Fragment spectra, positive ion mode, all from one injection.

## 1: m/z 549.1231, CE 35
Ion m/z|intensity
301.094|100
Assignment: Best ion formula, uncertain: C25H25O14+. This scan alone may not settle the call. RT 3106 s.

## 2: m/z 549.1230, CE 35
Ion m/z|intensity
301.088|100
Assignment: Best ion formula, uncertain: C25H25O14+. This scan alone may not settle the call. RT 3108 s.

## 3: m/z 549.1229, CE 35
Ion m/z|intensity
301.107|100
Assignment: Best ion formula, uncertain: C25H25O14+. This scan alone may not settle the call. Estimated probability 0.83. RT 3109 s.
Peak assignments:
- 301.107 C17H17O5+
Ranked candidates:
- 0.13 Peonidin 3-(6''-malonyl-glucoside), COc1cc(-c2[o+]c3cc(O)cc(O)c3cc2OC2OC(COC(=O)CC(=O)O)C(O)C(O)C2O)ccc1O as [M]+
- 0.05 Chrysoeriol 7-O-(6''-malonyl-glucoside), COc1cc(-c2cc(=O)c3c(O)cc(OC4OC(COC(=O)CC(=O)O)C(O)C(O)C4O)cc3o2)ccc1O as [M+H]+
- 0.05 COc1c(OC2OC(COC(=O)CC(=O)O)C(O)C(O)C2O)cc2oc(-c3ccc(O)cc3)cc(=O)c2c1O as [M+H]+
- 0.04 COc1c(OC2OC(COC(=O)CC(=O)O)C(O)C(O)C2O)cc2occ(-c3ccc(O)cc3)c(=O)c2c1O as [M+H]+
- 0.73 not listed

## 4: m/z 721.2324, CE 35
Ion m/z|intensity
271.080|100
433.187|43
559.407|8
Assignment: Candidate ion formulas, none certain: C32H42NaO17+ (score 0.36, explains 82%). RT 3117 s.

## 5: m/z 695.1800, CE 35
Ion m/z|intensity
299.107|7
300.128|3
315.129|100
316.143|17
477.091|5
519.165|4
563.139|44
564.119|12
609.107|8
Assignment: Losses from the precursor: C5H8O4 to 563.139. Candidate ion formulas, none certain: C25H36N4O17P+ (score 0.17, explains 95%). RT 3124 s.

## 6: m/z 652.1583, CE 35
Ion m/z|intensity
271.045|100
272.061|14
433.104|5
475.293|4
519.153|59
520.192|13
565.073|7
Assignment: The ion is C29H31O17+. The selected precursor is its M+1 isotope peak. Estimated probability 0.95. RT 3133 s.

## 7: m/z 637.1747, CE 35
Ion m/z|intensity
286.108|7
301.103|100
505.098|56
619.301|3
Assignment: Best ion formula, uncertain: C29H33O16+. This scan alone may not settle the call. RT 3162 s.

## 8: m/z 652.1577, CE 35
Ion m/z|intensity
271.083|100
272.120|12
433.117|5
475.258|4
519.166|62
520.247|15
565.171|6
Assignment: The ion is C29H31O17+. The selected precursor is its M+1 isotope peak. RT 3244 s.

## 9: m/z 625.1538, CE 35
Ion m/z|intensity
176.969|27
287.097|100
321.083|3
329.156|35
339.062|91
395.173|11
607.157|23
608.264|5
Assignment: Best ion formula, uncertain: C31H29O14+. This scan alone may not settle the call. RT 3262 s.

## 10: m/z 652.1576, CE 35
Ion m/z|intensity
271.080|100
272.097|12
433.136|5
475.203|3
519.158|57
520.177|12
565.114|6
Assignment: Best ion formula, uncertain: C29H31O17+. The selected precursor is its M+1 isotope peak. Estimated probability 0.89. RT 3284 s.

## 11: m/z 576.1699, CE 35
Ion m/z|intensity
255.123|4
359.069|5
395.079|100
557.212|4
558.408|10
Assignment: Candidate ion formulas, none certain: C27H30NO13+ (score 0.51, explains 59%). If right, neutral C27H26O13, [M+NH4]+. RT 3410 s.

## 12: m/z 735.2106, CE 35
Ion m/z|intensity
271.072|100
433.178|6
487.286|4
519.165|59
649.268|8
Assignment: Candidate ion formulas, none certain: C24H46N2NaO18P2+ (score 0.10, explains 96%). RT 3491 s.

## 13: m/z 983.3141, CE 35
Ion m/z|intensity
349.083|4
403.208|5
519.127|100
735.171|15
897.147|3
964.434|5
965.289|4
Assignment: Best ion formula, uncertain: C46H56NaO22+. Estimated probability 0.57. RT 3584 s.
Peak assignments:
- 403.208 C21H32NaO6+

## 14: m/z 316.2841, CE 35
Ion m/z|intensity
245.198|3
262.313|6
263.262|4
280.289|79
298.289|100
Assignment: Best ion formula, uncertain: C18H38NO3+. This scan alone may not settle the call. Some main peaks are unassigned, so the spectrum may be mixed. RT 3829 s.

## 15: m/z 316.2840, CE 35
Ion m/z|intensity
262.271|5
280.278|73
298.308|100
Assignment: Best ion formula, uncertain: C18H38NO3+. This scan alone may not settle the call. Some main peaks are unassigned, so the spectrum may be mixed. RT 3876 s.

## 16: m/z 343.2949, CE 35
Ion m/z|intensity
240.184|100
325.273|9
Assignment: Best ion formula, uncertain: C19H39N2O3+. This scan alone may not settle the call. Estimated probability 0.71. RT 3932 s.

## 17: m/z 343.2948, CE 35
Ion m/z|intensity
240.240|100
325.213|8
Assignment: The ion is C19H39N2O3+. This scan alone may not settle the call. RT 3933 s.

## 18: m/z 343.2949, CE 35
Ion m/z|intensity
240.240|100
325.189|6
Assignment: The ion is C19H39N2O3+. This scan alone may not settle the call. RT 3935 s.

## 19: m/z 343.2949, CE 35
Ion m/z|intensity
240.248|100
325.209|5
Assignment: Best ion formula, uncertain: C19H39N2O3+. This scan alone may not settle the call. Some main peaks are unassigned, so the spectrum may be mixed. RT 3938 s.

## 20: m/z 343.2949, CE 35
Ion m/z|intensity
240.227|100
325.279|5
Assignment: Best ion formula, uncertain: C19H39N2O3+. Some main peaks are unassigned, so the spectrum may be mixed. RT 3940 s.

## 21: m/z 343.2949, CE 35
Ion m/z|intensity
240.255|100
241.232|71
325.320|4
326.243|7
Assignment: Best ion formula, uncertain: C19H39N2O3+. Estimated probability 0.90. RT 3941 s.

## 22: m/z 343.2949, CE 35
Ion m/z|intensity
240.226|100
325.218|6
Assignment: Best ion formula, uncertain: C19H39N2O3+. Some main peaks are unassigned, so the spectrum may be mixed. RT 3942 s.

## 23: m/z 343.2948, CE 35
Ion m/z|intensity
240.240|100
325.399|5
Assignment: The ion is C19H39N2O3+. This scan alone may not settle the call. RT 3944 s.

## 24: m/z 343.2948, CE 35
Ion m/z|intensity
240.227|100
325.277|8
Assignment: Best ion formula, uncertain: C19H39N2O3+. Some main peaks are unassigned, so the spectrum may be mixed. RT 3946 s.

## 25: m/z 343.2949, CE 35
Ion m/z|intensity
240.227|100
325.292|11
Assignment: Best ion formula, uncertain: C19H39N2O3+. Some main peaks are unassigned, so the spectrum may be mixed. RT 3948 s.

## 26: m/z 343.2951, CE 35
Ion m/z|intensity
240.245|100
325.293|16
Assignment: Best ion formula, uncertain: C19H39N2O3+. Estimated probability 0.53. RT 3951 s.

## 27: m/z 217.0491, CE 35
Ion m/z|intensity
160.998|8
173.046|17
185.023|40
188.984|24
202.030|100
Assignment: Best ion formula, uncertain: C12H9O4+. Some main peaks are unassigned, so the spectrum may be mixed. RT 4065 s.

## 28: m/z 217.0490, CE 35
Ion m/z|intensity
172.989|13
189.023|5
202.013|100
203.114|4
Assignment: Best ion formula, uncertain: C12H9O4+. This scan alone may not settle the call. Some main peaks are unassigned, so the spectrum may be mixed. RT 4288 s.

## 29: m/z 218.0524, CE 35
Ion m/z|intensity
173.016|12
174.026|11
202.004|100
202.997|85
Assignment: Best ion formula, uncertain: C12H9O4+. The selected precursor is its M+1 isotope peak. RT 4293 s.

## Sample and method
Listed for the study as a whole: Petroselinum crispum, blank sample
MS platform: LTQ-FT (Thermo Fisher Scientific)
This injection: treatment: cultivation shelf grown, 34S labeled; tissue: shoot; organism: Petroselinum crispum; cultivar: Paramount
Study: LC-MS analysis of parsley
